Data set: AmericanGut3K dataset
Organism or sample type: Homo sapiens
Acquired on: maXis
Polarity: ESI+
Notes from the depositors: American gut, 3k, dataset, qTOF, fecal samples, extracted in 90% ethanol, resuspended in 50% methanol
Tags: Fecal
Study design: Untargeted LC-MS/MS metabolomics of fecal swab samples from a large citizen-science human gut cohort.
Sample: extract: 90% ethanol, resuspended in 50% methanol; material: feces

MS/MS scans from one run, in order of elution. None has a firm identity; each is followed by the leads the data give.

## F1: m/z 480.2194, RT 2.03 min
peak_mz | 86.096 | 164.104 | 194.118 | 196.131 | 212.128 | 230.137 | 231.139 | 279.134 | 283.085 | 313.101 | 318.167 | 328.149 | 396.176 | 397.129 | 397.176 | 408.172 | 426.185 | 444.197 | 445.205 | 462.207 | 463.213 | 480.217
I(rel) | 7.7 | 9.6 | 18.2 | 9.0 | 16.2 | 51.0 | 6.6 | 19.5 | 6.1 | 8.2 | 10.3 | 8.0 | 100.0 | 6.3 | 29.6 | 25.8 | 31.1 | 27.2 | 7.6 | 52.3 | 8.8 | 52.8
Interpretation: Likely formula C19H33N3O11 ([M+H]+, ion C19H34N3O11+).
Peak formulas, by exact mass: 86.096 C5H12N+; 194.118 C11H16NO2+; 196.131 C11H18NO2+; 212.128 C11H18NO3+; 230.137 C11H20NO4+; 318.167 C18H24NO4+; 396.176 C18H26N3O7+ (CH8O4 lost); 397.176 C15H29N2O10+ (C4H5NO lost); 408.172 C19H26N3O7+ (H8O4 lost); 426.185 C19H28N3O8+ (3 H2O lost); 444.197 C19H30N3O9+ (2 H2O lost); 462.207 C19H32N3O10+ (H2O lost); 480.217 C19H34N3O11+ precursor
Possible structures for C19H33N3O11 [M+H]+ (probability): CC(C)CC(NCC(=O)C(O)C(O)C(O)CO)C(=O)NC(CC(=O)O)C(=O)NC(C)C(=O)O (in silico) 0.12; none of these 0.88

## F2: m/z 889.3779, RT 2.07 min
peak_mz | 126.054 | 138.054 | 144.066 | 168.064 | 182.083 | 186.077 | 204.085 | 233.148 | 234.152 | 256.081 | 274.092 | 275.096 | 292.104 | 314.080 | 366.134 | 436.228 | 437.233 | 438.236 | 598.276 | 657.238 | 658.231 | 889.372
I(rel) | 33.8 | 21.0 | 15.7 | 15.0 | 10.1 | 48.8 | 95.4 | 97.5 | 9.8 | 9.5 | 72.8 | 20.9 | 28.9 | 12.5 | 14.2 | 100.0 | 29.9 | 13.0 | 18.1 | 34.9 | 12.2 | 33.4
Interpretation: Best ion formula, uncertain: C35H61N4O22+.
Peak formulas, by exact mass: 126.054 C6H8NO2+; 138.054 C7H8NO2+; 144.066 C9H8N2+•; 168.064 C8H10NO3+; 182.083 C12H10N2+•; 186.077 C11H10N2O+•; 204.085 C8H14NO5+; 233.148 C10H21N2O4+; 256.081 C11H14NO6+; 598.276 C24H44N3O14+; 658.231 C22H44NO21+; 889.372 C35H61N4O22+ precursor

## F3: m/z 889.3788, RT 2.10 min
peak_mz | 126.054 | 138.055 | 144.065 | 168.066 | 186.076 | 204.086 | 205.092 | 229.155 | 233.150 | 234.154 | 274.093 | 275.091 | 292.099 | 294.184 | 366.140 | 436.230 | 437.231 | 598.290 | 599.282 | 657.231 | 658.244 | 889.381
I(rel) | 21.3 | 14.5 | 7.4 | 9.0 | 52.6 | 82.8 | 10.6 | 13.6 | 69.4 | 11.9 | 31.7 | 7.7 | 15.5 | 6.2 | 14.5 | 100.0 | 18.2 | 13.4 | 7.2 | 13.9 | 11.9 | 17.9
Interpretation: Best ion formula, uncertain: C35H61N4O22+.
Peak formulas, by exact mass: 126.054 C6H8NO2+; 138.055 C7H8NO2+; 144.065 C6H10NO3+; 186.076 C8H12NO4+; 204.086 C8H14NO5+; 229.155 C11H21N2O3+; 233.150 C10H21N2O4+; 274.093 C14H14N2O4+•; 294.184 C20H24NO+; 436.230 C23H34NO7+; 658.244 C21H44N3O20+; 889.381 C35H61N4O22+ precursor

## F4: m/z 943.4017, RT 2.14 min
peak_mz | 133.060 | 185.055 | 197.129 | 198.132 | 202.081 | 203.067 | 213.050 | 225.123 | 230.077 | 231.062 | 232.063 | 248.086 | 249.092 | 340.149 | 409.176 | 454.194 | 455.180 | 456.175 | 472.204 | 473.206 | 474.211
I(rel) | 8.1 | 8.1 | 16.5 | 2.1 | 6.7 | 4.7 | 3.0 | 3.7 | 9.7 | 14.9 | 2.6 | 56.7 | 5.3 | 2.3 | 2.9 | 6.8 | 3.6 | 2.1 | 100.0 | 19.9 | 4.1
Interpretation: Likely formula C19H29N5O9 ([2M+H]+, ion C38H59N10O18+). Another ion of the same compound would help confirm this.
Peak formulas, by exact mass: 133.060 C4H9N2O3+; 197.129 C10H17N2O2+; 203.067 C8H7N6O+

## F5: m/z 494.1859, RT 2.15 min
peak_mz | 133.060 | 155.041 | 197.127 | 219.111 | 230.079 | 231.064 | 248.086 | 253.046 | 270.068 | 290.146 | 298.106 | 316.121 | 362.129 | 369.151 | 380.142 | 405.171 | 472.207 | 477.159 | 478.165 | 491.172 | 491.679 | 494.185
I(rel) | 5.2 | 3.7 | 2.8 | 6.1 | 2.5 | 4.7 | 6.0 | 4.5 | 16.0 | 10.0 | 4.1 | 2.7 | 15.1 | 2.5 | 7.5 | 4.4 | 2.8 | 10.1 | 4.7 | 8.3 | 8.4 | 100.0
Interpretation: Likely formula C19H29N5O9 ([M+Na]+, ion C19H29N5NaO9+). Another ion of the same compound would help confirm this.
Peak formulas, by exact mass: 155.041 C4H8N2NaO3+; 197.127 C10H17N2O2+; 219.111 C12H15N2O2+; 230.079 C13H12NO3+; 477.159 C19H26N4NaO9+ (NH3 lost); 478.165 C19H27N4NaO9+•; 494.185 C19H29N5NaO9+ precursor

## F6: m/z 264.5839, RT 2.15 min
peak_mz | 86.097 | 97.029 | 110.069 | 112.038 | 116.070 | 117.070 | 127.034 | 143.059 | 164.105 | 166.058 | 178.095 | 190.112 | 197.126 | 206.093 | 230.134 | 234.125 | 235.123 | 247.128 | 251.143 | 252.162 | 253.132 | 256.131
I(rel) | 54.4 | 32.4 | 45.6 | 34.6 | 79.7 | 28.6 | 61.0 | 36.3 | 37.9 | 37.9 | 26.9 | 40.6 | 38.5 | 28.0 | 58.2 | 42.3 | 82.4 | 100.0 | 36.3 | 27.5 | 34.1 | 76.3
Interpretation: Not annotated.

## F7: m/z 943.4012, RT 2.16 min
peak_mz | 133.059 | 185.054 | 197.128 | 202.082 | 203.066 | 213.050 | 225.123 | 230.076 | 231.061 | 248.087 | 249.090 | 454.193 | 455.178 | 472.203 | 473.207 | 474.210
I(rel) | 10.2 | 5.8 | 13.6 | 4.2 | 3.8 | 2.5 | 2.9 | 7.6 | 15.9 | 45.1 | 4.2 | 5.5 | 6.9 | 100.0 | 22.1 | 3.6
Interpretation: Likely formula C19H29N5O9 ([2M+H]+, ion C38H59N10O18+). Another ion of the same compound would help confirm this.
Peak formulas, by exact mass: 133.059 C4H9N2O3+; 197.128 C10H17N2O2+

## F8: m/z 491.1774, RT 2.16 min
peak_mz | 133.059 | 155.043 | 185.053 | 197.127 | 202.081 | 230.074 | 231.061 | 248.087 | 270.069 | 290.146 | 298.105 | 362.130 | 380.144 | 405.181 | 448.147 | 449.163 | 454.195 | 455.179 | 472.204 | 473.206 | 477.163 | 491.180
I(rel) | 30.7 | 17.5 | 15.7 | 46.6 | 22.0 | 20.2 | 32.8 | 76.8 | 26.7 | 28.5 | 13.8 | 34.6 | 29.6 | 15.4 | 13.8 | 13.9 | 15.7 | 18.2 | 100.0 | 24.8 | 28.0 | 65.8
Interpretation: Losses from the precursor: C2H2O to 449.163, C5H7NO3 to 362.130.

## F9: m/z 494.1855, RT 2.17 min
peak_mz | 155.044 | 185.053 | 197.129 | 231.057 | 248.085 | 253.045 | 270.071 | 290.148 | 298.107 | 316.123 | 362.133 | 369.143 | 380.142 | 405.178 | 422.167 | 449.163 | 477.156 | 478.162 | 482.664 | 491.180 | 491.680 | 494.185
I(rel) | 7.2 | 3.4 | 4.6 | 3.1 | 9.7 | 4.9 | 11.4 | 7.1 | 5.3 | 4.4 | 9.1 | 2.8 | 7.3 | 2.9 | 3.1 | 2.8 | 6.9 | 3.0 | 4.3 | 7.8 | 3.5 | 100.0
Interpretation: Likely formula C19H29N5O9 ([M+Na]+, ion C19H29N5NaO9+). Another ion of the same compound would help confirm this.
Peak formulas, by exact mass: 155.044 C6H7N2O3+; 185.053 C5H10N2NaO4+; 248.085 C8H14N3O6+; 298.107 C17H16NO4+; 362.133 C17H20N3O6+; 422.167 C18H24N5O7+ (CH5NaO2 lost); 449.163 C18H26N4NaO8+ (CH3NO lost); 477.156 C19H26N4NaO9+ (NH3 lost)

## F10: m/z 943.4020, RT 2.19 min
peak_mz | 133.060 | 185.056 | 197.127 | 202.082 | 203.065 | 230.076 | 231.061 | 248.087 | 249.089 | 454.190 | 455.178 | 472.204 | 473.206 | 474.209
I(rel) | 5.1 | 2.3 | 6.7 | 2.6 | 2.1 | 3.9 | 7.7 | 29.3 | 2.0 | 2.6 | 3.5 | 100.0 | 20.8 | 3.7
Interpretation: Likely formula C19H29N5O9 ([2M+H]+, ion C38H59N10O18+). Another ion of the same compound would help confirm this.
Peak formulas, by exact mass: 133.060 C4H9N2O3+; 197.127 C10H17N2O2+

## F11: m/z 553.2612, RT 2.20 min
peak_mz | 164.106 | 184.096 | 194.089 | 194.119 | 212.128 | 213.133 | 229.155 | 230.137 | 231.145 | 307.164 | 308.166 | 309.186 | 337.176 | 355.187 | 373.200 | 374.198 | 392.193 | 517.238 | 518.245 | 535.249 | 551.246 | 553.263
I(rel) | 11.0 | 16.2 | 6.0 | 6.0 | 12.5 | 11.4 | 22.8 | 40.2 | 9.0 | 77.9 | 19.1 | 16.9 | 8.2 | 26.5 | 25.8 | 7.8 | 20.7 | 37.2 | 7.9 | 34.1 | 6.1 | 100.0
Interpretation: Losses from the precursor: H2O to 535.249, 2 H2O to 517.238, C12H20O10 to 229.155. Small ions: 164.106 C10H14NO+.

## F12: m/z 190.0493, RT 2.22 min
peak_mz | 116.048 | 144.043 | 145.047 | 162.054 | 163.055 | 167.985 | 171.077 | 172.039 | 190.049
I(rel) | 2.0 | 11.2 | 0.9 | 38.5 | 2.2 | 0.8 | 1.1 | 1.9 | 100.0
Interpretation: [M+H]+ of C10H7NO3, probably Kynurenic acid, O=C(O)c1cc(=O)c2ccccc2[nH]1. Likely class: Quinolines and derivatives.
Peak formulas, by exact mass: 116.048 C8H6N+ (C2H2O3 lost); 144.043 C9H6NO+ (CH2O2 lost); 162.054 C9H8NO2+ (CO lost); 190.049 C10H8NO3+ precursor
Possible structures for C10H7NO3 [M+H]+ (probability): Kynurenic acid, O=C(O)c1cc(=O)c2ccccc2[nH]1 0.79; 8-hydroxy-2-quinolinecarboxylic acid, O=C(O)c1ccc2cccc(O)c2n1 0.05; none of these 0.16

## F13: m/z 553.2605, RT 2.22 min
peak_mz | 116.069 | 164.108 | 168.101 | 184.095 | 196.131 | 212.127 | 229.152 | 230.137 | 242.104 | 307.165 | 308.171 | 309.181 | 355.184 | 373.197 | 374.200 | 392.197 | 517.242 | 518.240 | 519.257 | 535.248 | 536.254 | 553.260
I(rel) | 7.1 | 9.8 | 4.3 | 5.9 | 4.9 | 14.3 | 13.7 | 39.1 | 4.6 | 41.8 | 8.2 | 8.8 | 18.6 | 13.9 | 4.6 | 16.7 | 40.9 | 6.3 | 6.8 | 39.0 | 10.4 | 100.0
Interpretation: Best ion formula, uncertain: C23H41N2O13+.
Peak formulas, by exact mass: 116.069 C5H10NO2+; 168.101 C9H14NO2+; 184.095 C9H14NO3+; 196.131 C11H18NO2+; 212.127 C11H18NO3+; 229.152 C11H21N2O3+; 230.137 C11H20NO4+; 242.104 C14H14N2O2+•; 308.171 C16H24N2O4+•; 355.184 C17H27N2O6+; 518.240 C23H38N2O11+•; 535.248 C23H39N2O12+ (H2O lost); 553.260 C23H41N2O13+ precursor

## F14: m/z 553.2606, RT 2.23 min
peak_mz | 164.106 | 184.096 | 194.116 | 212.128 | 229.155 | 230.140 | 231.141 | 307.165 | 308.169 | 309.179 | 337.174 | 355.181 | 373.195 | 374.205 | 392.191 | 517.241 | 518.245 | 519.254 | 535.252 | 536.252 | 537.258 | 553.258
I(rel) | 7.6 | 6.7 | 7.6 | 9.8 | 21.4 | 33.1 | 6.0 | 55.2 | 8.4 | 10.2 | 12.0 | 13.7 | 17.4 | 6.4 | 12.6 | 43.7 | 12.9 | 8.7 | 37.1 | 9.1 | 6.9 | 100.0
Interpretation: Best ion formula, uncertain: C23H41N2O13+.

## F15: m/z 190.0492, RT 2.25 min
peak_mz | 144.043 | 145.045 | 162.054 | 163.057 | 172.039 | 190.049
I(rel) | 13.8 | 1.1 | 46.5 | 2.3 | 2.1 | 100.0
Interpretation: [M+H]+ of C10H7NO3, probably Kynurenic acid, O=C(O)c1cc(=O)c2ccccc2[nH]1. Likely class: Quinolines and derivatives.
Peak formulas, by exact mass: 144.043 C9H6NO+ (CH2O2 lost); 162.054 C9H8NO2+ (CO lost); 172.039 C10H6NO2+ (H2O lost); 190.049 C10H8NO3+ precursor
Possible structures for C10H7NO3 [M+H]+ (probability): Kynurenic acid, O=C(O)c1cc(=O)c2ccccc2[nH]1 0.79; 8-hydroxy-2-quinolinecarboxylic acid, O=C(O)c1ccc2cccc(O)c2n1 0.05; none of these 0.16

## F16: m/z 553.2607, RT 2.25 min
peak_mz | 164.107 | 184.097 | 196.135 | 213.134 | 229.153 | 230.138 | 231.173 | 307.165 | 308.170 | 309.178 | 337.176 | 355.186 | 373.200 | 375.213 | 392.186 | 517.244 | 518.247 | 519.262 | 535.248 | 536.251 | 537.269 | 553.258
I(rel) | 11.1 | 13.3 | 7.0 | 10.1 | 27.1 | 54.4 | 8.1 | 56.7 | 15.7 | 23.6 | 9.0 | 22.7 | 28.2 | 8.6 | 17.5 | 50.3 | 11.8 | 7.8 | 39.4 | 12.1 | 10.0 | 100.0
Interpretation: Best ion formula, uncertain: C23H41N2O13+.
Peak formulas, by exact mass: 164.107 C10H14NO+; 184.097 C12H12N2+•; 229.153 C11H21N2O3+; 230.138 C11H20NO4+; 231.173 C16H23O+; 309.178 C16H25N2O4+; 373.200 C22H29O5+; 375.213 C22H31O5+; 392.186 C17H30NO9+; 535.248 C23H39N2O12+ (H2O lost); 553.258 C23H41N2O13+ precursor

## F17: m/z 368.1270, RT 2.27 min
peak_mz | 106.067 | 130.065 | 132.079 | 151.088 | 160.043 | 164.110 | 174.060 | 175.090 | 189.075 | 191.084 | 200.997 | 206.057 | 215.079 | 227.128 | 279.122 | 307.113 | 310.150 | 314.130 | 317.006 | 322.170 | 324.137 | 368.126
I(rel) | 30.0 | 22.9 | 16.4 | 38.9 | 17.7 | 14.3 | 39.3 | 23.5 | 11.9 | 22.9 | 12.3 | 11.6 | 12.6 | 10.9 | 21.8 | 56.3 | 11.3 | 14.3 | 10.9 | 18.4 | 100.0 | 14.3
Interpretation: Likely formula C16H21N3O5S ([M+H]+, ion C16H22N3O5S+). Likely class: Carboxylic acids and derivatives. This scan alone may not settle the call.
Peak formulas, by exact mass: 106.067 C4H12NS+; 130.065 C9H8N+; 132.079 C9H10N+; 151.088 C5H15N2OS+; 175.090 C7H15N2OS+; 189.075 C8H13O5+; 215.079 C12H11N2O2+; 227.128 C15H17NO+•; 307.113 C14H17N3O5+•; 310.150 C15H22N2O5+•; 324.137 C15H22N3O3S+ (CO2 lost); 368.126 C16H22N3O5S+ precursor
Possible structures for C16H21N3O5S [M+H]+ (probability): CC1(C)SC(C(NC(=O)C(N)c2ccccc2)C(=O)O)NC1C(=O)O 0.46; none of these 0.54

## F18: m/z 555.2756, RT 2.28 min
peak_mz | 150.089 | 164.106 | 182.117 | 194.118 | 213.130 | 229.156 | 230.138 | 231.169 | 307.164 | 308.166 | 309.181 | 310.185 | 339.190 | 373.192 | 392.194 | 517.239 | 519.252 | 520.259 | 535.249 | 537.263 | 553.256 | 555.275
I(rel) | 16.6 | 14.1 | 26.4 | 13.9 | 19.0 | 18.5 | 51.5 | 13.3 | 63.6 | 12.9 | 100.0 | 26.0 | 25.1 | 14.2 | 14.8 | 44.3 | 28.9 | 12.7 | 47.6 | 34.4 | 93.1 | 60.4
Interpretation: Losses from the precursor: H2O to 537.263, 2 H2O to 519.252, C12H20O10 to 231.169.

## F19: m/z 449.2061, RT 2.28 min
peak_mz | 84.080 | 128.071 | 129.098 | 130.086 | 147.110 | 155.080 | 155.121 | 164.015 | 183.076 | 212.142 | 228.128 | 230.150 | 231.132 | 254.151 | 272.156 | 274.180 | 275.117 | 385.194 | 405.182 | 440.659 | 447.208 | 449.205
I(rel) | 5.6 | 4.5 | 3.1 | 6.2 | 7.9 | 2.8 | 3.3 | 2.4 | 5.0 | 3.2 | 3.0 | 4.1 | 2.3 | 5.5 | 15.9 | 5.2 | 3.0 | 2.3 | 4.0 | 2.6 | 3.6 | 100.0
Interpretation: Small ions: 130.086 C6H12NO2+, 84.080 C5H10N+. Possible markers: 84.080 (lysine or pipecolate immonium).

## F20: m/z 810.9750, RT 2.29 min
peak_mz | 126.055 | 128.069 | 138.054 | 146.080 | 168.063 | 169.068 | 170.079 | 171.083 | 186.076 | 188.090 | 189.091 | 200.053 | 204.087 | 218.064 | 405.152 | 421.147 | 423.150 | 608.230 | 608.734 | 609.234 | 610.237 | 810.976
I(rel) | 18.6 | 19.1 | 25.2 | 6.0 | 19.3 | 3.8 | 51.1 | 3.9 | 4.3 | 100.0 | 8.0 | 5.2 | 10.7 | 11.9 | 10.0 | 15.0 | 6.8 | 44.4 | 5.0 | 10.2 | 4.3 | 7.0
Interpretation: Small ions: 146.080 C6H12NO3+, 126.055 C6H8NO2+.

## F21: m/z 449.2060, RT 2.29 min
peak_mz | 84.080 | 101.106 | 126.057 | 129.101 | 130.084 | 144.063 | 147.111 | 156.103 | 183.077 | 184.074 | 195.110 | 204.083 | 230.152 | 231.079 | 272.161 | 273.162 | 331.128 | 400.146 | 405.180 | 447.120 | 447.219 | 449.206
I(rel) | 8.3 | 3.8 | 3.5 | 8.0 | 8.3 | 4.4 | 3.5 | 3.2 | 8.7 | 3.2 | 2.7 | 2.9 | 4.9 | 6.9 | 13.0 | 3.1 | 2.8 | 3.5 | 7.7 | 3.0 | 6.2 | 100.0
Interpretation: Small ions: 147.111 C6H15N2O2+, 101.106 C5H13N2+, 84.080 C5H10N+. Possible markers: 84.080 (lysine or pipecolate immonium).

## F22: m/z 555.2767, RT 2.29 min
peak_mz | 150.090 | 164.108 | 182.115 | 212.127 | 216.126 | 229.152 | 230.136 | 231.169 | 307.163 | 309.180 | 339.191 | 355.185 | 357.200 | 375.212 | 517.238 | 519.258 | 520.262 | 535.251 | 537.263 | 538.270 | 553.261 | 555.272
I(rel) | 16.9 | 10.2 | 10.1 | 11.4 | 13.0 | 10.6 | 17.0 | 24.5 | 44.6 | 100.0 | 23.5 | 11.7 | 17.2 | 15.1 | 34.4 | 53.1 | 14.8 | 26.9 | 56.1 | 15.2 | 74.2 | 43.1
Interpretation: Losses from the precursor: H2O to 537.263, C6H12O6 to 375.212, C12H20O10 to 231.169.
